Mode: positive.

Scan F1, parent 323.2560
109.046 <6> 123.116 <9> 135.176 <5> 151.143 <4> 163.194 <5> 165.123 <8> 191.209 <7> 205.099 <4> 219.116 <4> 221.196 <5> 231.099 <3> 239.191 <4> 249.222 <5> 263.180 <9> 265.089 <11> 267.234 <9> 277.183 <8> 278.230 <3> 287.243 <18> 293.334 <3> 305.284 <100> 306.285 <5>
Fragments with one fitting formula: 165.123 C6H17N2O3+, 123.116 C9H15+. Formula: undetermined. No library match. It comes off at 15.6 min.

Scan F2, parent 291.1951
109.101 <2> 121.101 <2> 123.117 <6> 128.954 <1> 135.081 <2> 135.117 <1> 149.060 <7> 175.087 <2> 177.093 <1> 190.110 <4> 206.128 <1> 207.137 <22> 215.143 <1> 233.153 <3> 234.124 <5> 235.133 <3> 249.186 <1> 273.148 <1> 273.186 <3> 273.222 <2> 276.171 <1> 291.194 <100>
Mass differences fit C4H8 to 235.133. Fragments with one fitting formula: 135.117 C10H15+, 135.081 C9H11O+, 123.117 C9H15+, 121.101 C9H13+, 109.101 C8H13+. Formula: undetermined. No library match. It comes off at 10.2 min.

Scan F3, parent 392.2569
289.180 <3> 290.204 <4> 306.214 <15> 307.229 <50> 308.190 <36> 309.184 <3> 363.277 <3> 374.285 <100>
Ion formula probably C21H34N3O4+. A better scan would help confirm this. Some main peaks are unassigned, so the spectrum may be mixed. It comes off at 13.8 min.

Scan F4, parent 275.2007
128.954 <7> 135.081 <10> [C9H11O+ loss of C9H16O] 135.117 <2> [C10H15+ loss of C8H12O2] 149.060 <4> [C9H9O2+ loss of C9H18] 149.096 <2> [C10H13O+ loss of C8H14O] 153.128 <5> [C10H17O+ loss of C8H10O] 173.096 <5> [C12H13O+ loss of C6H14O] 177.092 <2> [C11H13O2+ loss of C7H14] 177.128 <2> [C12H17O+ loss of C6H10O] 187.112 <4> [C13H15O+ loss of C5H12O] 191.107 <4> [C12H15O2+ loss of C6H12] 191.144 <3> [C13H19O+ loss of C5H8O] 201.128 <9> [C14H17O+ loss of C4H10O] 201.165 <2> [C15H21+ loss of C3H6O2] 203.144 <3> 205.123 <20> [C13H17O2+ loss of C5H10] 215.144 <3> [C15H19O+ loss of C3H8O] 219.139 <10> [C14H19O2+ loss of C4H8] 229.162 <2> 257.191 <14> [C18H25O+ loss of H2O] 257.227 <10> 275.201 <100> [C18H27O2+ (precursor)]
C18H27O2+; most likely C18H26O2 as [M+H]+. No structure assigned. It comes off at 17.3 min.

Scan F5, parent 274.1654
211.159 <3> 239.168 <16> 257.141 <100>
Composition C13H24NO5+; not identified further. A better scan would help confirm this. It comes off at 4.7 min.

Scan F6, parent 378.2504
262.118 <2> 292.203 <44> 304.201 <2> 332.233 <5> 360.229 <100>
Ion formula probably C19H32N5O3+. Another ion of the same compound would help confirm this. It comes off at 5.9 min.

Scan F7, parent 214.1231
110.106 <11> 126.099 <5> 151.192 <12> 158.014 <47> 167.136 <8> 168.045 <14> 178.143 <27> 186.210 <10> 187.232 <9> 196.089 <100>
Ion formula probably C14H16NO+. Some main peaks are unassigned, so the spectrum may be mixed. It comes off at 8.7 min.

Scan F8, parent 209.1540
95.085 <2> [C7H11+ loss of C6H10O2] 105.033 <1> [C7H5O+ loss of C6H16O] 107.086 <1> [C8H11+ loss of C5H10O2] 109.101 <2> [C8H13+ loss of C5H8O2] 115.054 <1> 121.101 <2> [C9H13+ loss of C4H8O2] 123.117 <1> [C9H15+ loss of C4H6O2] 125.096 <3> [C8H13O+ loss of C5H8O] 131.049 <9> 135.117 <3> [C10H15+ loss of C3H6O2] 139.112 <1> [C9H15O+ loss of C4H6O] 149.133 <1> [C11H17+ loss of C2H4O2] 151.148 <1> [C11H19+ loss of C2H2O2] 153.091 <2> [C9H13O2+ loss of C4H8] 153.128 <4> [C10H17O+ loss of C3H4O] 163.148 <3> [C12H19+ loss of CH2O2] 167.107 <1> [C10H15O2+ loss of C3H6] 167.143 <1> [C11H19O+ loss of C2H2O] 191.086 <1> 191.144 <3> [C13H19O+ loss of H2O] 191.180 <2> 209.154 <100> [C13H21O2+ (precursor)]
C13H21O2+; most likely C13H20O2 as [M+H]+. No structure assigned. It comes off at 10.0 min.

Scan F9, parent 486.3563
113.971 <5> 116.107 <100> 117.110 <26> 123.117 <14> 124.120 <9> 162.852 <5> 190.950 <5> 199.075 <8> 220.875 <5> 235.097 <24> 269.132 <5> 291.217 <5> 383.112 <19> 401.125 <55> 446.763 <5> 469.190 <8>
Fragments with one fitting formula: 123.117 C9H15+, 116.107 C6H14NO+. Formula: undetermined. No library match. It comes off at 13.8 min.

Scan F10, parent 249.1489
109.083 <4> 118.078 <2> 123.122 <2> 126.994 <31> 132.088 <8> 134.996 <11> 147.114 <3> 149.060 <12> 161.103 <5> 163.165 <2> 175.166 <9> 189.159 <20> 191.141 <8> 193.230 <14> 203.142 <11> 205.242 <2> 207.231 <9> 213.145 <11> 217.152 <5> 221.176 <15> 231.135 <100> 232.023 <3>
C15H21O3+; most likely C15H20O3 as [M+H]+. No structure assigned. It comes off at 8.4 min.

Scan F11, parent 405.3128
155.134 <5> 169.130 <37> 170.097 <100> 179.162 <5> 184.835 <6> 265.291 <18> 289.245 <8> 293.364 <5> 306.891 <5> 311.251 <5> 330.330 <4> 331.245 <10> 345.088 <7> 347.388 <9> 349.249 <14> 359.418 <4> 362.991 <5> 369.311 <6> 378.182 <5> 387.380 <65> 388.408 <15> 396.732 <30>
Mass differences fit C4H8 to 349.249. Fragments with one fitting formula: 170.097 C12H12N+. Formula: undetermined. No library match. It comes off at 12.2 min.

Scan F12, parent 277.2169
111.022 <4> 132.053 <4> 135.127 <8> 148.983 <8> 159.069 <6> 161.111 <7> 175.154 <5> 179.084 <8> 181.222 <4> 189.130 <5> 191.148 <7> 193.140 <25> 203.089 <15> 207.156 <8> 217.138 <7> 219.172 <10> 221.123 <16> 231.155 <10> 235.195 <6> 241.273 <8> 249.315 <6> 259.205 <100> [C18H27O+ loss of H2O]
Ion formula probably C18H29O2+. It comes off at 12.8 min.

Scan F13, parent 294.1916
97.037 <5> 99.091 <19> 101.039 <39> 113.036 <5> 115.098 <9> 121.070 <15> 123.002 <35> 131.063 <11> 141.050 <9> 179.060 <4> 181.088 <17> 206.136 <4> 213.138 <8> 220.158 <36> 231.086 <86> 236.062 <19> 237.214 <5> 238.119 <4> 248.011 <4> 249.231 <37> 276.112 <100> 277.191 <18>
Fragments with one fitting formula: 115.098 C4H11N4+, 99.091 C5H11N2+. Formula: undetermined. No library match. It comes off at 4.2 min.

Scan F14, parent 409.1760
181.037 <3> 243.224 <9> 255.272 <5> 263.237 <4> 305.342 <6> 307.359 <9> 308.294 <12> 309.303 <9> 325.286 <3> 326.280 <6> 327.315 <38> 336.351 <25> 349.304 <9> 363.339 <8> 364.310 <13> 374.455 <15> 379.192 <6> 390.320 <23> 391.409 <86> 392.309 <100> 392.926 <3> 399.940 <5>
Ion formula probably C23H25N2O5+. Some main peaks are unassigned, so the spectrum may be mixed. It comes off at 9.2 min.

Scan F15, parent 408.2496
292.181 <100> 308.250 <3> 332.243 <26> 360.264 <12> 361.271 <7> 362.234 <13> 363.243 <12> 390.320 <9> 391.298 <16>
Formula candidates: C21H34N3O5+, score 0.36. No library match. It comes off at 6.7 min.

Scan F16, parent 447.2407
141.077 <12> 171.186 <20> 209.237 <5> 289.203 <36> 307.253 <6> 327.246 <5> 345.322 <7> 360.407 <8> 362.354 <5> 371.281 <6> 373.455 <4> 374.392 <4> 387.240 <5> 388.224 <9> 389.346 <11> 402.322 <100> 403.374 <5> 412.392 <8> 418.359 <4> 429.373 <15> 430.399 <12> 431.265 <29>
Fragments with one fitting formula: 171.186 C10H23N2+, 141.077 C5H9N4O+. Formula: undetermined. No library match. It comes off at 6.8 min.

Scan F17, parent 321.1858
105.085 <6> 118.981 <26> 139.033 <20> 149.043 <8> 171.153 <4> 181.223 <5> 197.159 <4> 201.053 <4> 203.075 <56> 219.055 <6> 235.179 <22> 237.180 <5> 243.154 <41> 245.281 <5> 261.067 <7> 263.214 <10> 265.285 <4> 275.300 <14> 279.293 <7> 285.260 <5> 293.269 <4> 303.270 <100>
Composition C22H25O2+; not identified further. A better scan would help confirm this. Some main peaks are unassigned, so the spectrum may be mixed. It comes off at 12.8 min.

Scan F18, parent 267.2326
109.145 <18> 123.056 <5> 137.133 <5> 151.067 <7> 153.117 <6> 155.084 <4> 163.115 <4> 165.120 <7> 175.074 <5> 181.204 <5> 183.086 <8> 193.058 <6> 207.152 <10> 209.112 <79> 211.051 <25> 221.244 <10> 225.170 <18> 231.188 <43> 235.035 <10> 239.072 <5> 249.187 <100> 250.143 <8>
Ion formula probably C17H31O2+. A better scan would help confirm this. Some main peaks are unassigned, so the spectrum may be mixed. It comes off at 12.7 min.

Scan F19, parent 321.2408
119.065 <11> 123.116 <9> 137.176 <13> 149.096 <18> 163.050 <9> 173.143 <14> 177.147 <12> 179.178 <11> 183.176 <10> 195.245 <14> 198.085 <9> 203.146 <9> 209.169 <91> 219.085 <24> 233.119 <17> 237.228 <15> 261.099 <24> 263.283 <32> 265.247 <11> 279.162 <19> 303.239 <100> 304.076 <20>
Ion formula probably C18H34NaO3+. Another ion of the same compound would help confirm this. Some main peaks are unassigned, so the spectrum may be mixed. It comes off at 16.6 min.

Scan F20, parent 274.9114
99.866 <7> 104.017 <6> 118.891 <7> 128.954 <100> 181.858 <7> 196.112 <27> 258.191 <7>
Likely inorganic or metal-containing ion. It comes off at 3.6 min.

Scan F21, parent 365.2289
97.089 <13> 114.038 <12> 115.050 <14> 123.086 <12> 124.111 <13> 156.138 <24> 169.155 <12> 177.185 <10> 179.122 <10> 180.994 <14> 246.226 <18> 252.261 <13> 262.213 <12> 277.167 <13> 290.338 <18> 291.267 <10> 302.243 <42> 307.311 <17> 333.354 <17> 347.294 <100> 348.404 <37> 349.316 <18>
Fragments with one fitting formula: 156.138 C9H18NO+, 115.050 C4H7N2O2+. Formula: undetermined. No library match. It comes off at 4.1 min.

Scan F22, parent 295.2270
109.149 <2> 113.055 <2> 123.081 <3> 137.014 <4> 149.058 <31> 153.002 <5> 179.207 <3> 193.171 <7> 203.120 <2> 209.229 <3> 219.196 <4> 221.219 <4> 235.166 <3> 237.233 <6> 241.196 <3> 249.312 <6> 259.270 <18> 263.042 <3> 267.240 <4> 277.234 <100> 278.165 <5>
Composition C18H31O3+; not identified further. A better scan would help confirm this. Some main peaks are unassigned, so the spectrum may be mixed. It comes off at 9.7 min.

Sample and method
Species: Homo sapiens
Mass spectrometer: LTQ Orbitrap Velos
Preparation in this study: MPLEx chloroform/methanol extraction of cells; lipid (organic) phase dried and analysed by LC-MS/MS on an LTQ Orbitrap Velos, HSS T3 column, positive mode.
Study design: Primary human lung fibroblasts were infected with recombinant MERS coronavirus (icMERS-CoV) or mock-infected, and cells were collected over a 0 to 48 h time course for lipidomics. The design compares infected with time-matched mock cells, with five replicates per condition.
Treatment: mock infection (no virus)
Method: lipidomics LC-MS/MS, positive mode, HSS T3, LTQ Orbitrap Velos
Time: 12 h
Material: primary lung fibroblasts
Dataset: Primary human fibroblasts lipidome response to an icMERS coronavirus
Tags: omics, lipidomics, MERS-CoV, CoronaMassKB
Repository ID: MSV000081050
